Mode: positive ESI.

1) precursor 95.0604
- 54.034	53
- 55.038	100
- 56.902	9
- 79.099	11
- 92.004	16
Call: Ion formula C5H7N2+; adduct and structure open. Much of the strong signal is not assigned to this ion. tR 6.0 min. Collision energy 53.

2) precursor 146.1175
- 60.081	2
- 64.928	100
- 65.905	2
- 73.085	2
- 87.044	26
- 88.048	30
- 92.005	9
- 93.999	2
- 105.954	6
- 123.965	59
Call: Neutral losses: C3H9N to 87.044. Ion formula C7H16NO2+; adduct and structure open. Much of the strong signal is not assigned to this ion. tR 5.7 min. Collision energy 53.

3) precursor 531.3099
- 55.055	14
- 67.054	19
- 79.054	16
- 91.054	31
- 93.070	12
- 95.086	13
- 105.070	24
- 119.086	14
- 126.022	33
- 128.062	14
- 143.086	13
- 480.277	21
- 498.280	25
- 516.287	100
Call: Tentative composition C26H47N2O7S+. This ion alone may not settle the call. tR 5.9 min. Collision energy 53.

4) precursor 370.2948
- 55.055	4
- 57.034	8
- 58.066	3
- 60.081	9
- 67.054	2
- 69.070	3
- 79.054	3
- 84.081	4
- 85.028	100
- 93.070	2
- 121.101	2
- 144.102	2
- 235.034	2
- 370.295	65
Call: C21H40NO4+; most likely C21H40NO4 as [M]+. No structure assigned. Likely class: Fatty Acyls. tR 5.5 min. Collision energy 53.

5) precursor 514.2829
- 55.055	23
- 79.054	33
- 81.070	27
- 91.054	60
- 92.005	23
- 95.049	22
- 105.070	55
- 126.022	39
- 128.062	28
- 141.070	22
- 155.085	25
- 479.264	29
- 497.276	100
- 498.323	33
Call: Tentative composition C26H44NO7S+. A better scan would help confirm this. tR 5.7 min. Collision energy 53.

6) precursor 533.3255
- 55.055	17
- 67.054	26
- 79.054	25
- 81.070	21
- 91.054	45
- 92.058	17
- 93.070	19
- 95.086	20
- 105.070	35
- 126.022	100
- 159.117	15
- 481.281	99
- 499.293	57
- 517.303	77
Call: Likely Taurocholic acid, CC(CCC(=O)NCCS(=O)(=O)O)C1CCC2C3C(O)CC4CC(O)CCC4(C)C3CC(O)C12C or a close isomer (C26H45NO7S, [M+NH4]+). tR 5.2 min. Collision energy 53.
Possible structures for C26H45NO7S [M+NH4]+ (probability): taurohyocholic acid, CC(CCC(=O)NCCS(=O)(=O)O)C1CCC2C3C(O)C(O)C4CC(O)CCC4(C)C3CCC12C: 0.08; Taurocholic acid, CC(CCC(=O)NCCS(=O)(=O)O)C1CCC2C3C(O)CC4CC(O)CCC4(C)C3CC(O)C12C: 0.05; other: 0.87

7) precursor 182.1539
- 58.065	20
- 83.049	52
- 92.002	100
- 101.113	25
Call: Ion formula C11H20NO+; adduct and structure open. Much of the strong signal is not assigned to this ion. tR 5.6 min. Collision energy 53.

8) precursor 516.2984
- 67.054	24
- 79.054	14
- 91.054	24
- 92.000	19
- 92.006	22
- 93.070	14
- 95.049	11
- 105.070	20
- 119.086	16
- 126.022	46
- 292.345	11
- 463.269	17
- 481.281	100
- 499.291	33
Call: Ion formula C26H46NO7S+; adduct and structure open. tR 5.3 min. Collision energy 53.

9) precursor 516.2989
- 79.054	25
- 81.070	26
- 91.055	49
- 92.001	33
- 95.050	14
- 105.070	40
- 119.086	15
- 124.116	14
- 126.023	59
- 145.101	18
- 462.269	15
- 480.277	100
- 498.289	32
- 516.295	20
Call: Neutral losses: H2O to 498.289. Tentative composition C26H46NO7S+. tR 5.0 min. Collision energy 53.

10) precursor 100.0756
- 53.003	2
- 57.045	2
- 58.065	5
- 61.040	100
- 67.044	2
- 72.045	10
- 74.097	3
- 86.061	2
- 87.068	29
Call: Neutral losses: C2H4 to 72.045. C5H10NO+; most likely C5H9NO as [M+H]+. No structure assigned. Much of the strong signal is not assigned to this ion. tR 4.9 min. Collision energy 53.

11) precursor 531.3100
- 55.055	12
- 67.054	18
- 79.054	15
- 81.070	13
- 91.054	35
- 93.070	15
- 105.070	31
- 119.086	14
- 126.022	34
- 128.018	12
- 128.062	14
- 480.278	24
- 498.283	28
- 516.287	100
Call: Tentative composition C26H47N2O7S+. This ion alone may not settle the call. tR 5.9 min. Collision energy 53.

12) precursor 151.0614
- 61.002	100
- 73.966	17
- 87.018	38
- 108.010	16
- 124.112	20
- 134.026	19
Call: Ion formula C6H7N4O+; adduct and structure open. A better scan would help confirm this. Much of the strong signal is not assigned to this ion. tR 5.7 min. Collision energy 53.

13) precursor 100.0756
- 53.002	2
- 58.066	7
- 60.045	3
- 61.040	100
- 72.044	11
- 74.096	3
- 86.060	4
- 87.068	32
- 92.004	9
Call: Neutral losses: C2H4 to 72.044. Ion formula C5H10NO+; adduct and structure open. Much of the strong signal is not assigned to this ion. tR 5.3 min. Collision energy 53.

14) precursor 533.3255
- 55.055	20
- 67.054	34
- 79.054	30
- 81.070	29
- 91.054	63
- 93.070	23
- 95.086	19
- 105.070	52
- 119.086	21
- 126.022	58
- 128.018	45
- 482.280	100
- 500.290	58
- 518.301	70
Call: Tentative composition C26H49N2O7S+. tR 5.5 min. Collision energy 53.

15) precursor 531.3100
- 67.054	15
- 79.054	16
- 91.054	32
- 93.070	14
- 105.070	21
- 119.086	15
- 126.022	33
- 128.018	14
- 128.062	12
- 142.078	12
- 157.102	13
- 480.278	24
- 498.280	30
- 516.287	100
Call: Tentative composition C26H47N2O7S+. This ion alone may not settle the call. tR 5.8 min. Collision energy 53.

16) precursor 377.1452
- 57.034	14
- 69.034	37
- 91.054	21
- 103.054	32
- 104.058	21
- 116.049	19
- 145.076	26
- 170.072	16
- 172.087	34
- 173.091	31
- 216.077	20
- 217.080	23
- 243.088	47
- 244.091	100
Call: Ion formula C17H21N4O6+; adduct and structure open. Likely class: Pteridines and derivatives. tR 4.9 min. Collision energy 53.

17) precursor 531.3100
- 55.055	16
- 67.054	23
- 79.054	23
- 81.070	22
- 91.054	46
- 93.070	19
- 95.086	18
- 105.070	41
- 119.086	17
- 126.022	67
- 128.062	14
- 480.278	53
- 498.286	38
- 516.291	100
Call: Tentative composition C26H47N2O7S+. This ion alone may not settle the call. tR 5.8 min. Collision energy 53.

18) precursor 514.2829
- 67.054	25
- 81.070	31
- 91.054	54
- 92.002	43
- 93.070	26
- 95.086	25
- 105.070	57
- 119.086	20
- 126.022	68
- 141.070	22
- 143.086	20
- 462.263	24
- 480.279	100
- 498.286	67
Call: Tentative composition C26H44NO7S+. A better scan would help confirm this. tR 5.7 min. Collision energy 53.

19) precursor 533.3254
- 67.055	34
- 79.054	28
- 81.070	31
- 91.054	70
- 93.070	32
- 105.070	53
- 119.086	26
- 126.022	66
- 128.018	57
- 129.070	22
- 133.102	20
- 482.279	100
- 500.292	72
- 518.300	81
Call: Tentative composition C26H49N2O7S+. tR 5.3 min. Collision energy 53.

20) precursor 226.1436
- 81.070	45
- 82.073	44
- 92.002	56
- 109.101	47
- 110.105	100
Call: Ion formula C12H20NO3+; adduct and structure open. A better scan would help confirm this. Much of the strong signal is not assigned to this ion. tR 5.0 min. Collision energy 53.

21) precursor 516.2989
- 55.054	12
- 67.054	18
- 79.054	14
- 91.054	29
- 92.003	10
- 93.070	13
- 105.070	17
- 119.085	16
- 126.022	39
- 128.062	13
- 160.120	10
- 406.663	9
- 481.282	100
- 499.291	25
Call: Ion formula C26H46NO7S+; adduct and structure open. Likely class: Steroids and steroid derivatives. tR 5.7 min. Collision energy 53.

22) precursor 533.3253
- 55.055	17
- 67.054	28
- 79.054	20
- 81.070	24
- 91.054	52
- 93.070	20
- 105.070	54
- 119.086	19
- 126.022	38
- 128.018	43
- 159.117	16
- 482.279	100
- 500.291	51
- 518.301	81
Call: Tentative composition C26H49N2O7S+. tR 5.7 min. Collision energy 53.

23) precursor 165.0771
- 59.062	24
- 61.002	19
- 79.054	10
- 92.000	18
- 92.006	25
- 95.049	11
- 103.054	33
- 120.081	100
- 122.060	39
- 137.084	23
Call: Ion formula C7H9N4O+; adduct and structure open. A better scan would help confirm this. Much of the strong signal is not assigned to this ion. tR 5.0 min. Collision energy 53.

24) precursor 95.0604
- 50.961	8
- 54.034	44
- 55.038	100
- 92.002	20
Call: Ion formula C5H7N2+; adduct and structure open. Much of the strong signal is not assigned to this ion. tR 5.0 min. Collision energy 53.

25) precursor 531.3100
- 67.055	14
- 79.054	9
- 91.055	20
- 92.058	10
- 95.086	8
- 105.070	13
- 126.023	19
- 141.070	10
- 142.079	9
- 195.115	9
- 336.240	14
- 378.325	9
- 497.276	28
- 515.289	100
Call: Tentative composition C26H47N2O7S+. This ion alone may not settle the call. tR 6.1 min. Collision energy 53.

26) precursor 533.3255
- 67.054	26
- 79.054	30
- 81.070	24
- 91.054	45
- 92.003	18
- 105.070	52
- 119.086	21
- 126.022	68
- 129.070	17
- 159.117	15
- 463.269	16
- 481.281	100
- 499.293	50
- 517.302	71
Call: Tentative composition C26H49N2O7S+. tR 4.8 min. Collision energy 53.

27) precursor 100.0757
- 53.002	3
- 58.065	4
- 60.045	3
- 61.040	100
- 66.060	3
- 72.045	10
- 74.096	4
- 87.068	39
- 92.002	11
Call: Ion formula C5H10NO+; adduct and structure open. Much of the strong signal is not assigned to this ion. tR 5.7 min. Collision energy 53.

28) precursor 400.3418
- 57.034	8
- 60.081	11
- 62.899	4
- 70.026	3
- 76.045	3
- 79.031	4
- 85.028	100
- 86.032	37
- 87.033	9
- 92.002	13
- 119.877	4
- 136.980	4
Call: Ion formula C23H46NO4+; adduct and structure open. Likely class: Fatty Acyls. A better scan would help confirm this. tR 5.5 min. Collision energy 53.

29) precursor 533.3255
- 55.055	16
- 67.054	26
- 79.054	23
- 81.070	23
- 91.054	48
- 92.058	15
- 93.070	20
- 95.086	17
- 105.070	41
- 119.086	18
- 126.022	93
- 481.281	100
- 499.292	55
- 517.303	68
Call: Tentative composition C26H49N2O7S+. tR 5.6 min. Collision energy 53.

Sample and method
MS platform: Thermo Q Exactive Orbitrap
Study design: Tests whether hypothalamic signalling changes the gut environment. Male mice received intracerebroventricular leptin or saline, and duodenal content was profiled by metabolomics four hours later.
Run type: pooled QC
Sample: material: Duodenum; chromatography: HILIC; Merck SeQuant ZIC-HILIC (150 x 2.1 mm, 5 µm); sample source: Quality Control; treatment group: Quality Control
Project: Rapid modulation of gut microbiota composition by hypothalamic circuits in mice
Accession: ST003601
